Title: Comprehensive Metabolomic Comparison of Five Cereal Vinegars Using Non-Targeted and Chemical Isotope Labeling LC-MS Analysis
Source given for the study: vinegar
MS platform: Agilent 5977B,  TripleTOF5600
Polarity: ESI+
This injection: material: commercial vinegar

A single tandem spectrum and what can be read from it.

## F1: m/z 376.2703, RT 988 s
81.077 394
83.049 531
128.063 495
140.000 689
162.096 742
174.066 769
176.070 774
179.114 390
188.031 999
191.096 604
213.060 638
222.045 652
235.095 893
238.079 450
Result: No confident match or formula.
